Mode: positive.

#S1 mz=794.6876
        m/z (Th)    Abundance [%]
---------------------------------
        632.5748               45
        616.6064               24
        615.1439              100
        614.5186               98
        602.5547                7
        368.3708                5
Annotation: The ion is C48H92NO7+. A better scan would help confirm this. Some main peaks are unassigned, so the spectrum may be mixed. Observed at 1484 s.

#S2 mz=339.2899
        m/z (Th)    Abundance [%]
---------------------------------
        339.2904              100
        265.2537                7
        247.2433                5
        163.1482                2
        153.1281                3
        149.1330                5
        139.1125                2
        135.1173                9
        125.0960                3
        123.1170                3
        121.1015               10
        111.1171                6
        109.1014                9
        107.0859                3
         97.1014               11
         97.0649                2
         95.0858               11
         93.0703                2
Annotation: C21H39O3+; most likely C21H40O4 as [M+H-H2O]+. No structure assigned. (p = 0.84). Observed at 1476 s.
Peak assignments: 339.2904: C21H39O3+ precursor; 265.2537: C18H33O+; 247.2433: C18H31+; 163.1482: C12H19+; 153.1281: C10H17O+; 149.1330: C11H17+; 139.1125: C9H15O+; 135.1173: C10H15+; 125.0960: C8H13O+; 123.1170: C9H15+; 121.1015: C9H13+; 111.1171: C8H15+; 109.1014: C8H13+; 107.0859: C8H11+; 97.1014: C7H13+; 97.0649: C6H9O+; 95.0858: C7H11+; 93.0703: C7H9+

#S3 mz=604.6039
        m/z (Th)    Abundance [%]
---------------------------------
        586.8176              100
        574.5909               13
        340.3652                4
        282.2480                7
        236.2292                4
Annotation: The ion is C40H78NO2+. A better scan would help confirm this. Some main peaks are unassigned, so the spectrum may be mixed. Observed at 1487 s.

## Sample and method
Organism: Homo sapiens
Mass spectrometer: LTQ Orbitrap Velos
Material: cells
Strain: HEK293T-ACE2
Treatment: mock infection
Data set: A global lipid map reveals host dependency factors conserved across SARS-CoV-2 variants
